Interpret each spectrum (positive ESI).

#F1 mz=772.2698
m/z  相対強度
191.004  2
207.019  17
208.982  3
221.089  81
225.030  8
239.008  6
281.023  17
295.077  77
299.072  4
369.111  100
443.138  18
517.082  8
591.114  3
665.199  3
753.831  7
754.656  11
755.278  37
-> Likely siloxane background ion. This scan alone may not settle the call. (p = 0.93). RT = 66.2 min

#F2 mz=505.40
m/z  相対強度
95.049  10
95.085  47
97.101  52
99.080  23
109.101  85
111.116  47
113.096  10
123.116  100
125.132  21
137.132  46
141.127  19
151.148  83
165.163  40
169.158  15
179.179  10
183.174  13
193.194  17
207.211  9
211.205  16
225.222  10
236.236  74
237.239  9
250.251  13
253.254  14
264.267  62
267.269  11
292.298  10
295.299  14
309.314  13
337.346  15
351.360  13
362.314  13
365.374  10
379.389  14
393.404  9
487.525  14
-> Low-mass fragments fit 169.158 C11H21O+, 165.163 C12H21+, 151.148 C11H19+, 141.127 C9H17O+, 137.132 C10H17+, 125.132 C9H17+, 123.116 C9H15+, 113.096 C7H13O+, 111.116 C8H15+, 109.101 C8H13+, 97.101 C7H13+, 95.085 C7H11+. RT = 66.5 min

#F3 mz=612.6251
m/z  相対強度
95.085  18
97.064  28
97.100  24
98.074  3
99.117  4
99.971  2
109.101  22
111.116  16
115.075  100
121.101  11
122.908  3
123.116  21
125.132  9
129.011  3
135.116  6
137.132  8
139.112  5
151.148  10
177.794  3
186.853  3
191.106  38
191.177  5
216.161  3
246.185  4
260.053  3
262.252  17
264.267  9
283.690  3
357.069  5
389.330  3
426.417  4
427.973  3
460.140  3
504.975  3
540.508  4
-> Low-mass fragments fit 151.148 C11H19+, 137.132 C10H17+, 135.116 C10H15+, 125.132 C9H17+, 123.116 C9H15+, 121.101 C9H13+, 111.116 C8H15+, 109.101 C8H13+, 97.100 C7H13+, 95.085 C7H11+. RT = 65.8 min

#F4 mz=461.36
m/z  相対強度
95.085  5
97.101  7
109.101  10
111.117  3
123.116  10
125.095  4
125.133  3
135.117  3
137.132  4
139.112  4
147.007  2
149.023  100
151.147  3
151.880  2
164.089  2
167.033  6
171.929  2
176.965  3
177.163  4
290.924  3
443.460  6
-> Low-mass fragments fit 123.116 C9H15+, 109.101 C8H13+, 97.101 C7H13+, 95.085 C7H11+. RT = 65.7 min

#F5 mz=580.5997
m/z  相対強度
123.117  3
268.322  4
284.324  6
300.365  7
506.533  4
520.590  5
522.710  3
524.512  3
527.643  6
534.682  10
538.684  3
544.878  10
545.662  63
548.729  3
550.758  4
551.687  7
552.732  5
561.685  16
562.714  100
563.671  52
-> Likely inorganic or metal-containing ion. (p = 0.65). RT = 66.4 min

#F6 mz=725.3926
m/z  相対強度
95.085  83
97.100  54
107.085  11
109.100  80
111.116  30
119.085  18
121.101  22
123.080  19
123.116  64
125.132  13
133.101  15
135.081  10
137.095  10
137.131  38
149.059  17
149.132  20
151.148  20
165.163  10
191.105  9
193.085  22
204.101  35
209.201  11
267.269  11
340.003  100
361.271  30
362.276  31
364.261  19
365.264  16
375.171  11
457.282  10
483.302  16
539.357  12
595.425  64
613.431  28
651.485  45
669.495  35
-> Low-mass fragments fit 165.163 C12H21+, 151.148 C11H19+, 149.132 C11H17+, 137.131 C10H17+, 135.081 C9H11O+, 133.101 C10H13+, 125.132 C9H17+, 123.116 C9H15+, 121.101 C9H13+, 119.085 C9H11+, 111.116 C8H15+, 109.100 C8H13+, 107.085 C8H11+, 97.100 C7H13+, 95.085 C7H11+. RT = 66.0 min

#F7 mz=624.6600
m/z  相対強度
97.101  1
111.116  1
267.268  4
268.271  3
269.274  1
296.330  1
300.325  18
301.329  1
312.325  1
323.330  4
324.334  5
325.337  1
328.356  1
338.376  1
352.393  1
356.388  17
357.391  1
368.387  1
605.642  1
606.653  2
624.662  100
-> Low-mass fragments fit 97.101 C7H13+. RT = 66.6 min

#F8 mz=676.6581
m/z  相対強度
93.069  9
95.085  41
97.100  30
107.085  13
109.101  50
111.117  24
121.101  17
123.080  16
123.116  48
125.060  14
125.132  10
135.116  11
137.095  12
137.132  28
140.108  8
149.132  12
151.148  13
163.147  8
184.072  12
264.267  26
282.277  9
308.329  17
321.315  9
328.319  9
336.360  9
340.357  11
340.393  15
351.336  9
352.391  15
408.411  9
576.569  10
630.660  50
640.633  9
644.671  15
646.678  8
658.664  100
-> Low-mass fragments fit 163.147 C12H19+, 151.148 C11H19+, 149.132 C11H17+, 137.132 C10H17+, 135.116 C10H15+, 125.132 C9H17+, 125.060 C7H9O2+, 123.116 C9H15+, 123.080 C8H11O+, 121.101 C9H13+, 111.117 C8H15+, 109.101 C8H13+, 107.085 C8H11+, 97.100 C7H13+, 95.085 C7H11+. RT = 66.5 min

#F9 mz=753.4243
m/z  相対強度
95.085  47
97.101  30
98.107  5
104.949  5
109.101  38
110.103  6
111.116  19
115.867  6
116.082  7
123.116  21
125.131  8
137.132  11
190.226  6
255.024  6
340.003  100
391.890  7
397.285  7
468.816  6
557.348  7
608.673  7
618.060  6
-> Low-mass fragments fit 137.132 C10H17+, 125.131 C9H17+, 123.116 C9H15+, 111.116 C8H15+, 109.101 C8H13+, 97.101 C7H13+, 95.085 C7H11+. RT = 65.9 min

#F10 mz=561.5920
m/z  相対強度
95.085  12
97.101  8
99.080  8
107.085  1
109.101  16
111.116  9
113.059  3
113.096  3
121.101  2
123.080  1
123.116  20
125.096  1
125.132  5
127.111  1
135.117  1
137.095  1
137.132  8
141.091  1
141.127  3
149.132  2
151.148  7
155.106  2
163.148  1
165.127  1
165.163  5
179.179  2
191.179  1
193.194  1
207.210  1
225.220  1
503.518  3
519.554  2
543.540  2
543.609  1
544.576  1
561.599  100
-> Low-mass fragments fit 165.163 C12H21+, 163.148 C12H19+, 155.106 C9H15O2+, 151.148 C11H19+, 149.132 C11H17+, 141.127 C9H17O+, 141.091 C8H13O2+, 137.132 C10H17+, 135.117 C10H15+, 125.132 C9H17+, 123.116 C9H15+, 121.101 C9H13+, 111.116 C8H15+, 109.101 C8H13+, 107.085 C8H11+, 97.101 C7H13+, 95.085 C7H11+. RT = 66.1 min

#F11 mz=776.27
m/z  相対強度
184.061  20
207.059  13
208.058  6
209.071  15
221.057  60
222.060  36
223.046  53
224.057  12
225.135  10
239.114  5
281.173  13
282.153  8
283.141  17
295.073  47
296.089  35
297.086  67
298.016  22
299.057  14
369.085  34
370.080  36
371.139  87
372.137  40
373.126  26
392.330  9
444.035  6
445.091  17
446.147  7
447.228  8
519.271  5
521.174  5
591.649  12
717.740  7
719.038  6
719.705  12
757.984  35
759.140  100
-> Likely siloxane background ion. This scan alone may not settle the call. (p = 0.93). RT = 66.2 min

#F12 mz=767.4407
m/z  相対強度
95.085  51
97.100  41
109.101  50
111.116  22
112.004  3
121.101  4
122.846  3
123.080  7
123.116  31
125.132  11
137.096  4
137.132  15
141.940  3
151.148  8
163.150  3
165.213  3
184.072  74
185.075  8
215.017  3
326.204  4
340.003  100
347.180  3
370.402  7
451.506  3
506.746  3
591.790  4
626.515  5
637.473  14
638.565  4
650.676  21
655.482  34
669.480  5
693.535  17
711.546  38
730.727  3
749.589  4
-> Low-mass fragments fit 151.148 C11H19+, 137.132 C10H17+, 125.132 C9H17+, 123.116 C9H15+, 123.080 C8H11O+, 111.116 C8H15+, 109.101 C8H13+, 97.100 C7H13+, 95.085 C7H11+. RT = 65.9 min

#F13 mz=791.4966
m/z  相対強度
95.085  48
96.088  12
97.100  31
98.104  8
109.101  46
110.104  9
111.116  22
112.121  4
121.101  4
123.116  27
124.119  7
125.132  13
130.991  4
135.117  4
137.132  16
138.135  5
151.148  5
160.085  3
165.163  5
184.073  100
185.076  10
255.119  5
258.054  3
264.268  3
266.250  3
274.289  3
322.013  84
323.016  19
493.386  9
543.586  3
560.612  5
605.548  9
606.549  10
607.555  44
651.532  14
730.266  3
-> Low-mass fragments fit 137.132 C10H17+, 125.132 C9H17+, 123.116 C9H15+, 111.116 C8H15+, 109.101 C8H13+, 97.100 C7H13+, 95.085 C7H11+. RT = 66.0 min

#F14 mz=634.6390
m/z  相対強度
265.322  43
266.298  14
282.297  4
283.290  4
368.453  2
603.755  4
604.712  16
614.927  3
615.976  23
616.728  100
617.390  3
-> Tentative composition C42H82NO2+. The selected precursor is its M+2 isotope peak. RT = 66.6 min

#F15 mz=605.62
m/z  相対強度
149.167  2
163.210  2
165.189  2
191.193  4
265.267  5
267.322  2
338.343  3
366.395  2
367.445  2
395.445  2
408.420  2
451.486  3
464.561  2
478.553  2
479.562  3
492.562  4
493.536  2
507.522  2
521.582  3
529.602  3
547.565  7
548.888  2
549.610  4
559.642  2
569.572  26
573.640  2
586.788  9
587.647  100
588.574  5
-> Likely inorganic or metal-containing ion. (p = 0.65). RT = 66.6 min

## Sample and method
Species: Homo sapiens
Instrument: LTQ Orbitrap Velos
Preparation in this study: MPLEx chloroform/methanol extraction, lipid (organic) phase analysed by LC-MS/MS on LTQ Orbitrap Velos, HSS T3 column, positive mode.
Time: 48 h
Material: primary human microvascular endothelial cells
Treatment: mock infection
Extract: MPLEx chloroform phase (lipids)
Method: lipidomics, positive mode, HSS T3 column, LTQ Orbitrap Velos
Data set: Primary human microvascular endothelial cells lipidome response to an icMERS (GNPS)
Keywords: omics, lipidomics, MERS-CoV
